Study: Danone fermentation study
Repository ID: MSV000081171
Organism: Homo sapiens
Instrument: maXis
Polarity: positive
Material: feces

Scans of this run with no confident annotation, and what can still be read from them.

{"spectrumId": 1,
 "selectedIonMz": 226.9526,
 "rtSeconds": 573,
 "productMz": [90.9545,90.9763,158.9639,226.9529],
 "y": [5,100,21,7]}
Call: Probably not a sample metabolite as such: salt cluster ion, C3HO4F3Na3+.

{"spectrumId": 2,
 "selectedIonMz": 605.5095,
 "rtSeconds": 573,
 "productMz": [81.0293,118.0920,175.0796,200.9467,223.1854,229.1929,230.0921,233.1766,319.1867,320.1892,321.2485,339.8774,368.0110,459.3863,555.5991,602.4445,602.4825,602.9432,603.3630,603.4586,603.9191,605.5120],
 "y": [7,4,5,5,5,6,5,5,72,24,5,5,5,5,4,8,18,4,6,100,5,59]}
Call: Best ion formula, uncertain: C36H70NaO5+. Another ion of the same compound would help confirm this.

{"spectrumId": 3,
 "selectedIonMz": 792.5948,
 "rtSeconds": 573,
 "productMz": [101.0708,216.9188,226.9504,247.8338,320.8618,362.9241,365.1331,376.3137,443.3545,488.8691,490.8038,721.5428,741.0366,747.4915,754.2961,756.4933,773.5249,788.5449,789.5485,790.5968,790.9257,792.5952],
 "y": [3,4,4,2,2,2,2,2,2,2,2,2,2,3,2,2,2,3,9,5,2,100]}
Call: Best ion formula, uncertain: C44H83NNaO9+. Another ion of the same compound would help confirm this.

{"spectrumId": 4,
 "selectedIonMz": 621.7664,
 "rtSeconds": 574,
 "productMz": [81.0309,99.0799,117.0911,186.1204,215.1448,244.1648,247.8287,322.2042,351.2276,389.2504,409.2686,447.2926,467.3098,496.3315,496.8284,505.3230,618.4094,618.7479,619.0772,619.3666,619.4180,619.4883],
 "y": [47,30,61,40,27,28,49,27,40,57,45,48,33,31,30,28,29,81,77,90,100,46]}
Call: Low-mass fragments fit 117.0911 C6H13O2+.

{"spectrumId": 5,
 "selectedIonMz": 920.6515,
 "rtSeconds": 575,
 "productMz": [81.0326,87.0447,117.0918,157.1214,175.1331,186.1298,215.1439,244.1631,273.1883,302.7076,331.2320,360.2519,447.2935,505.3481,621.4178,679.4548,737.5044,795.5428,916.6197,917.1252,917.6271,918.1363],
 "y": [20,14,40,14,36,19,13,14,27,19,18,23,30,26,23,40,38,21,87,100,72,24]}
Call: Low-mass fragments fit 87.0447 C4H7O2+.

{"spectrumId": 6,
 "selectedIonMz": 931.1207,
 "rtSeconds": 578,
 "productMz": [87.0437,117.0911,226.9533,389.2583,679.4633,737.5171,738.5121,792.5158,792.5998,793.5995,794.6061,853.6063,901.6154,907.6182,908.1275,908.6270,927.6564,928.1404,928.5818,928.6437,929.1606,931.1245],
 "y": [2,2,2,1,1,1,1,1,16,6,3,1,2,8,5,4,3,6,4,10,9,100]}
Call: Low-mass fragments fit 117.0911 C6H13O2+, 87.0437 C4H7O2+.

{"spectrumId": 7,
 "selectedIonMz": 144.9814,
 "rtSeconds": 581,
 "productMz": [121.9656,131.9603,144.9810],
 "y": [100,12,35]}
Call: Likely inorganic or metal-containing ion.

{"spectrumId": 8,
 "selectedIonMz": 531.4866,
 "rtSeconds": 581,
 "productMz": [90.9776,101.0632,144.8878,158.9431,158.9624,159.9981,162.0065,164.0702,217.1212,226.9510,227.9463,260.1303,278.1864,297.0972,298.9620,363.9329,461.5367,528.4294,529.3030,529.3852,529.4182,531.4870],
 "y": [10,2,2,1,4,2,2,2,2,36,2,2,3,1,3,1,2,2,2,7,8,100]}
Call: Best ion formula, uncertain: C32H64N2NaO2+. Another ion of the same compound would help confirm this.

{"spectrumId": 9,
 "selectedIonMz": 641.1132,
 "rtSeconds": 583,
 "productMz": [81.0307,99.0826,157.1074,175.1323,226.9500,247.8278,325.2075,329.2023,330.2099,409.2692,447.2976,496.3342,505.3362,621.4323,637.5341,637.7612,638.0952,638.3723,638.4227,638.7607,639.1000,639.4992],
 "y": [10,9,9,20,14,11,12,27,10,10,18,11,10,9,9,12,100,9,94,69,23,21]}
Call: Best ion formula, uncertain: C30H25O16+. This scan alone may not settle the call. Much of the strong signal is not assigned to this ion.

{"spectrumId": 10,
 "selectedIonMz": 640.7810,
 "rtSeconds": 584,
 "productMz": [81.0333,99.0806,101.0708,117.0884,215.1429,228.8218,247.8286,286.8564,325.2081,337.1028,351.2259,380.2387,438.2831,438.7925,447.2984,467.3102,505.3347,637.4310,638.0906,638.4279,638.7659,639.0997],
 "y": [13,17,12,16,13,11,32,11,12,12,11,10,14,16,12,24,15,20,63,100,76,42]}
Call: Low-mass fragments fit 101.0708 C4H9N2O+, 99.0806 C6H11O+.

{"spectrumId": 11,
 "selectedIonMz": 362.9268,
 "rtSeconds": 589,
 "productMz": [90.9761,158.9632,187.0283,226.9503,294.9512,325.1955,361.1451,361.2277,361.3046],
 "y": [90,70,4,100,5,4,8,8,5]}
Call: Likely inorganic or metal-containing ion.

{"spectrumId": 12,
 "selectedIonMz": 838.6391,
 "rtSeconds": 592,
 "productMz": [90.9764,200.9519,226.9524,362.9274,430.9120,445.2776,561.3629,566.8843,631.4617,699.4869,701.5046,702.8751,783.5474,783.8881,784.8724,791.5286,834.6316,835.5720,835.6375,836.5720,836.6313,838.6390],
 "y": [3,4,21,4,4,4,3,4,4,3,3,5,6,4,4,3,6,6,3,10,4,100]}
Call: Ion formula C46H89NNaO10+; adduct and structure open. Another ion of the same compound would help confirm this.

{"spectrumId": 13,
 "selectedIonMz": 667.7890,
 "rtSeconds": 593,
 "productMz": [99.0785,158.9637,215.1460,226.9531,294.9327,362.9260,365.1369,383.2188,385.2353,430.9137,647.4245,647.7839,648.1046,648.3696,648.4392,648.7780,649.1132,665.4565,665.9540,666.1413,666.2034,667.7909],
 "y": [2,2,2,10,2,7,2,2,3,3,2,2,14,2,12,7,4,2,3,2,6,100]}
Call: Likely inorganic or metal-containing ion. This scan alone may not settle the call.

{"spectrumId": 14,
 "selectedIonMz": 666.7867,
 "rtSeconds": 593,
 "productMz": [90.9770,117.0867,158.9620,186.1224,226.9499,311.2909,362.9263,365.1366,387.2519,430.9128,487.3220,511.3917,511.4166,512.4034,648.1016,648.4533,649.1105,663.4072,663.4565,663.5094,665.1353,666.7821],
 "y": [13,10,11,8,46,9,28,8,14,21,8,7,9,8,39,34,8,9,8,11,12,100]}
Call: Likely inorganic or metal-containing ion. This scan alone may not settle the call.

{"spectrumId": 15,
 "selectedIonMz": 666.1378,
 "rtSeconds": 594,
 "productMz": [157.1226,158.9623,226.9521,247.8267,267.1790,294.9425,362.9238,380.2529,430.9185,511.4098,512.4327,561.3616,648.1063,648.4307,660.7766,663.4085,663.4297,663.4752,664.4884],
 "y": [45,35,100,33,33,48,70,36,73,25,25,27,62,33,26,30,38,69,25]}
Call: Likely inorganic or metal-containing ion. This scan alone may not settle the call.
